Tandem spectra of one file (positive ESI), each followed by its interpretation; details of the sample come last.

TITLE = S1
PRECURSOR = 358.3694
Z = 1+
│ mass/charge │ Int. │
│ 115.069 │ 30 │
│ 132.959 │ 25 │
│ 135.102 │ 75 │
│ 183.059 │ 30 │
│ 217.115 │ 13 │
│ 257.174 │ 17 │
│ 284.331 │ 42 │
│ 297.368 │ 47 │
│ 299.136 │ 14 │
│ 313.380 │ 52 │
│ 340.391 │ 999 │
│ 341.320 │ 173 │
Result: Ion formula C22H48NO2+; adduct and structure open. Some main peaks are unassigned, so the spectrum may be mixed. Retention time: 18.1 min.

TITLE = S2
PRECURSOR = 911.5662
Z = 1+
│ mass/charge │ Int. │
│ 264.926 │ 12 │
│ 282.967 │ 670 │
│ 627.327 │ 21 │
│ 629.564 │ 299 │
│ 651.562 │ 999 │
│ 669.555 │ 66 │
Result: Tentatively the lipid PI 38:3 (C47H85O13P, [M+Na]+). This scan alone may not settle the call. (p = 0.69). Retention time: 18.1 min.

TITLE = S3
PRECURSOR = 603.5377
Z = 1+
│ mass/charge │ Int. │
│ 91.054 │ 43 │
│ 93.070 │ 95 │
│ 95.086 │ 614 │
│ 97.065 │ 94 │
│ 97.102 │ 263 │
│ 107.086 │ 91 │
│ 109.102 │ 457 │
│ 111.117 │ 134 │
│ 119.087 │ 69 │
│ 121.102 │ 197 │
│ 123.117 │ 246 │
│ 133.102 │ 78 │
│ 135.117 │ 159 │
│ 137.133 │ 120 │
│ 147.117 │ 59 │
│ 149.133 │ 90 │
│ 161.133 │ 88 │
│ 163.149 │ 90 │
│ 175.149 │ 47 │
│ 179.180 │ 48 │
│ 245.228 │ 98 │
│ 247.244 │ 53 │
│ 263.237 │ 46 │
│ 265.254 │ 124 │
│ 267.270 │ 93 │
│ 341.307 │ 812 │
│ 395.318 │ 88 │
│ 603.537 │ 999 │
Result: Ion C39H71O4+, likely [M+H-H2O]+ of C39H72O5; structure open. Likely class: Glycerolipids. (p = 0.88). Retention time: 18.1 min.
Fragment ions: m/z 603.537 precursor | m/z 395.318 C24H43O4+ | m/z 341.307 C21H41O3+ | m/z 267.270 C18H35O+ | m/z 265.254 C18H33O+ | m/z 263.237 C18H31O+ | m/z 247.244 C18H31+ | m/z 245.228 C18H29+ | m/z 179.180 C13H23+ | m/z 175.149 C13H19+ | m/z 163.149 C12H19+ | m/z 161.133 C12H17+ | m/z 149.133 C11H17+ | m/z 147.117 C11H15+ | m/z 137.133 C10H17+ | m/z 135.117 C10H15+ | m/z 133.102 C10H13+ | m/z 123.117 C9H15+ | m/z 121.102 C9H13+ | m/z 119.087 C9H11+ | m/z 111.117 C8H15+ | m/z 109.102 C8H13+ | m/z 107.086 C8H11+ | m/z 97.102 C7H13+ | m/z 97.065 C6H9O+ | m/z 95.086 C7H11+ | m/z 93.070 C7H9+ | m/z 91.054 C7H7+

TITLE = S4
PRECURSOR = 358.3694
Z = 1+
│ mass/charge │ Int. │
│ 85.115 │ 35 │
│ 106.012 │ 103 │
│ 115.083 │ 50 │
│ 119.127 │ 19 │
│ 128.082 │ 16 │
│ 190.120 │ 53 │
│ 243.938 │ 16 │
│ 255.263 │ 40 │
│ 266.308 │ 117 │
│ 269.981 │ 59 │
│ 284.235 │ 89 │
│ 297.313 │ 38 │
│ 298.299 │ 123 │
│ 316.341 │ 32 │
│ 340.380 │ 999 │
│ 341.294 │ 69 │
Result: Best ion formula, uncertain: C22H48NO2+. Retention time: 18.2 min.

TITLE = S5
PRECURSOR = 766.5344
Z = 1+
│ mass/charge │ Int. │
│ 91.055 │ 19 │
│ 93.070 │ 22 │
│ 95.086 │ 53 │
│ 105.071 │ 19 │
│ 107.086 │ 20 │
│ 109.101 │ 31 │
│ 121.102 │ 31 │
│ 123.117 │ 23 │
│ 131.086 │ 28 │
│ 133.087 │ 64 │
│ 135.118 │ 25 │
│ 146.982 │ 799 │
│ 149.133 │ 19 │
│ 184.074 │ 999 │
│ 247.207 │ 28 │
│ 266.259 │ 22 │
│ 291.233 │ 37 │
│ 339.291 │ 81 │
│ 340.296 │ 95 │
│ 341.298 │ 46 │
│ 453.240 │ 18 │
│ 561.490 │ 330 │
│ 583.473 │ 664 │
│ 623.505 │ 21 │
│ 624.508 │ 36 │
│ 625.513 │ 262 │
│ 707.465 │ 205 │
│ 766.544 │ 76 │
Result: Small ions: 133.087 C6H13O3+, 95.086 C7H11+. No confident formula. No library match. Retention time: 18.2 min.

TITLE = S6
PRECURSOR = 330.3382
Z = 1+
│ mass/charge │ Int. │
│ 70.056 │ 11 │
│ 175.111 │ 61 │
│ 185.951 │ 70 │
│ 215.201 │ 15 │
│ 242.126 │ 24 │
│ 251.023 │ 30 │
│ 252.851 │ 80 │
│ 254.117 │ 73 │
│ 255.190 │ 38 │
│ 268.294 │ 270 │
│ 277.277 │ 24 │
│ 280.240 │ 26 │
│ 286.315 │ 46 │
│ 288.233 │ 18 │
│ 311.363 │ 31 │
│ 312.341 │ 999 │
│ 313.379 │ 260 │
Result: Best ion formula, uncertain: C20H44NO2+. Some main peaks are unassigned, so the spectrum may be mixed. Retention time: 18.3 min.

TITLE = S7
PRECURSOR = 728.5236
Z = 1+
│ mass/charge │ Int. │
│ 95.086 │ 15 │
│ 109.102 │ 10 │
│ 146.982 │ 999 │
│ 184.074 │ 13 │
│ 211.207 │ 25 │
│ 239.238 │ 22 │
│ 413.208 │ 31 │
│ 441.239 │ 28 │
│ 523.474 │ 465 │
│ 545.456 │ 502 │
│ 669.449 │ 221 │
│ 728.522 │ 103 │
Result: Ion C38H76NNaO8P+, likely [M+Na]+ of C38H76NO8P; structure open. Likely class: Glycerophospholipids. (p = 0.90). Retention time: 18.3 min.
Fragment ions: m/z 728.522 precursor | m/z 669.449 C35H67NaO8P+ (C3H9N lost) | m/z 545.456 C33H62NaO4+ (C5H14NO4P lost) | m/z 523.474 C33H63O4+ | m/z 146.982 C2H5NaO4P+

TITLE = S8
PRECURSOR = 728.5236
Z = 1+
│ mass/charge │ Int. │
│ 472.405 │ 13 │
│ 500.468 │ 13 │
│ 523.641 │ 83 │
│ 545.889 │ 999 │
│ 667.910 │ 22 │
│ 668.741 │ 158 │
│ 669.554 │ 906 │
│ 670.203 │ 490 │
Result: Ion formula C38H76NNaO8P+; adduct and structure open. This scan alone may not settle the call. Some main peaks are unassigned, so the spectrum may be mixed. Retention time: 18.3 min.

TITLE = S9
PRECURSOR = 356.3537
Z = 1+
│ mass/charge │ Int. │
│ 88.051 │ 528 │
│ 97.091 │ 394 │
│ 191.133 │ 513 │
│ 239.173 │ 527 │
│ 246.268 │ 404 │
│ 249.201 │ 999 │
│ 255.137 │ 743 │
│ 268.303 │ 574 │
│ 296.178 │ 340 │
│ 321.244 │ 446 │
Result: Ion formula C22H46NO2+; adduct and structure open. Some main peaks are unassigned, so the spectrum may be mixed. Retention time: 18.3 min.

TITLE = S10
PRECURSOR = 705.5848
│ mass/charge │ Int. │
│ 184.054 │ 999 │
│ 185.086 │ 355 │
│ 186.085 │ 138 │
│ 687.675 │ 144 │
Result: Best ion formula, uncertain: C47H77O4+. This scan alone may not settle the call. Some main peaks are unassigned, so the spectrum may be mixed. Retention time: 18.4 min.

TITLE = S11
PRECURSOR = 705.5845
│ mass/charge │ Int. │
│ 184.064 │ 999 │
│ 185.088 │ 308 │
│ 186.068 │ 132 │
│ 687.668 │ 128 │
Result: Best ion formula, uncertain: C47H77O4+. This scan alone may not settle the call. Some main peaks are unassigned, so the spectrum may be mixed. Retention time: 18.6 min.

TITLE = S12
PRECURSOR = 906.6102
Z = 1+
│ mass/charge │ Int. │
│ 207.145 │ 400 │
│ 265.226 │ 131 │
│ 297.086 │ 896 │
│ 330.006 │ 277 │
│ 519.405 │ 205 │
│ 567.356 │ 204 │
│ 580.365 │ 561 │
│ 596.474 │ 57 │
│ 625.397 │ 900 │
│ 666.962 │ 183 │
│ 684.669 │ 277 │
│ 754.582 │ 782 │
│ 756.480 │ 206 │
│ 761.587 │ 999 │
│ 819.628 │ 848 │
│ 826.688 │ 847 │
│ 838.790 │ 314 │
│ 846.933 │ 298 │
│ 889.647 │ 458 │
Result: Best ion formula, uncertain: C47H89NO13P+. This ion alone may not settle the call. Retention time: 18.6 min.

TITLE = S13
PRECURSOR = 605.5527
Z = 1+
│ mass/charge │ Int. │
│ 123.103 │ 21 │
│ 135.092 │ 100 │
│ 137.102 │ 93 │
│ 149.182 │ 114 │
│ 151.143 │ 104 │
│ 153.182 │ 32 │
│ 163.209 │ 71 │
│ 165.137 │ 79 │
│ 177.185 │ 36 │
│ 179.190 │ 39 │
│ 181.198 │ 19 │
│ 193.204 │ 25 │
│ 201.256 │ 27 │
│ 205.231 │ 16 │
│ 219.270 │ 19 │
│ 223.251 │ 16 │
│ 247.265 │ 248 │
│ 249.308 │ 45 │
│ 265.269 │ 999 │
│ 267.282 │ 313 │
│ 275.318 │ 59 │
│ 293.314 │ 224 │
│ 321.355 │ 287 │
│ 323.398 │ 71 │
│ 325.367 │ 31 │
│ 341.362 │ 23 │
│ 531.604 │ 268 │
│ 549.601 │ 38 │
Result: Best ion formula, uncertain: C39H73O4+. Some main peaks are unassigned, so the spectrum may be mixed. Retention time: 18.7 min.

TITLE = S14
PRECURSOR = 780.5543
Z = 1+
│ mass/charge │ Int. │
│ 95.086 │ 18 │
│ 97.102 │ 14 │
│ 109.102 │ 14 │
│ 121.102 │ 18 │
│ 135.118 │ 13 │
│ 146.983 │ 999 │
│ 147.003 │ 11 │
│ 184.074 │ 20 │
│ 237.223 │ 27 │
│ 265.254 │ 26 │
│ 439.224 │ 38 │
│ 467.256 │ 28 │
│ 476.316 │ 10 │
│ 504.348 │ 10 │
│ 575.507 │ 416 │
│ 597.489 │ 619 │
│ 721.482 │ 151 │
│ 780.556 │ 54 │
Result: Ion C42H80NNaO8P+, likely [M+Na]+ of C42H80NO8P; structure open. Likely class: Glycerophospholipids. (p = 0.83). Retention time: 18.8 min.
Fragment ions: m/z 780.556 precursor | m/z 721.482 C39H71NaO8P+ (C3H9N lost) | m/z 575.507 C37H67O4+ | m/z 146.983 C2H5NaO4P+

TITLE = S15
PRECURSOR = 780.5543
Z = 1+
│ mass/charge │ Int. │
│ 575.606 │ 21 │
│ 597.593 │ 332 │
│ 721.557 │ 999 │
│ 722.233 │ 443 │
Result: Ion C42H80NNaO8P+, likely [M+Na]+ of C42H80NO8P; structure open. Likely class: Glycerophospholipids. This scan alone may not settle the call. (p = 0.78). Retention time: 18.8 min.
Fragment ions: m/z 721.557 C41H79NaO6P+ (CHNO2 lost)

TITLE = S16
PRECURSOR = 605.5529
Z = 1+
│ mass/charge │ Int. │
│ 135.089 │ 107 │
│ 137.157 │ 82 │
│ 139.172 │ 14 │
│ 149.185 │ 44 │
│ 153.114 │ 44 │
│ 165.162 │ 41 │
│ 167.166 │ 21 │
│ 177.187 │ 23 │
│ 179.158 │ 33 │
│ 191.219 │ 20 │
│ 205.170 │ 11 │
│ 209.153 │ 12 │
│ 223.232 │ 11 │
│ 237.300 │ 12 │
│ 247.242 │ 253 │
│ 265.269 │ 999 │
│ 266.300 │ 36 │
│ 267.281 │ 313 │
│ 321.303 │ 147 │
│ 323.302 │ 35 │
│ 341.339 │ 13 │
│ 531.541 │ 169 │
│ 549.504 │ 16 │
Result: Best ion formula, uncertain: C39H73O4+. Some main peaks are unassigned, so the spectrum may be mixed. Retention time: 18.9 min.

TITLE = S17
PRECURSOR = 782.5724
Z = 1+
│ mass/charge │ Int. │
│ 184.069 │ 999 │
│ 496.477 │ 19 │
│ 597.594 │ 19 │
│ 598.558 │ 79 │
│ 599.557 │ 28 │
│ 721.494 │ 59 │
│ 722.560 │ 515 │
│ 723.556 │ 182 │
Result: Ion formula C44H81NO8P+; adduct and structure open. Retention time: 19.0 min.

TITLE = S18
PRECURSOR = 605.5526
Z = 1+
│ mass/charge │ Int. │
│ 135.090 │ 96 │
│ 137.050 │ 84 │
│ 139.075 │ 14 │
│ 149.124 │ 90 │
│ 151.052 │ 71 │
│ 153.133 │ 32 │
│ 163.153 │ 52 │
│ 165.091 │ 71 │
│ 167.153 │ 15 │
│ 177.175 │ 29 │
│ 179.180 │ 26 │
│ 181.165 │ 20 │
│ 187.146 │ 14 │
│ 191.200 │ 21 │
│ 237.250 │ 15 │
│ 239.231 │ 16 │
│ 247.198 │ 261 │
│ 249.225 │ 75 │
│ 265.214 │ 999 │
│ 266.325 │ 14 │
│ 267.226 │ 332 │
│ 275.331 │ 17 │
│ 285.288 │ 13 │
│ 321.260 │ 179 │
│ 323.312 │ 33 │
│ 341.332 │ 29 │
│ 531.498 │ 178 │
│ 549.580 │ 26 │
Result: Ion formula C39H73O4+; adduct and structure open. This scan alone may not settle the call. Retention time: 19.0 min.

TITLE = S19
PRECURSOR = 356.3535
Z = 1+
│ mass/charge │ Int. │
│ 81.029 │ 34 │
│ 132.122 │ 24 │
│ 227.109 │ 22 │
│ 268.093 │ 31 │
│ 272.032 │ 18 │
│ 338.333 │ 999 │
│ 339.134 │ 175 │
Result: Ion formula C22H46NO2+; adduct and structure open. Some main peaks are unassigned, so the spectrum may be mixed. Retention time: 19.1 min.

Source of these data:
Sample origin: Homo sapiens
Instrument: LTQ Orbitrap Velos
Preparation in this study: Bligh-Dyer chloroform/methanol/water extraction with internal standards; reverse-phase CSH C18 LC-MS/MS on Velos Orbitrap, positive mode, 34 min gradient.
Treatment: viral protein orf7a plasmid
Material: cells
Strain: HEK293T
Time: 48 h
Title: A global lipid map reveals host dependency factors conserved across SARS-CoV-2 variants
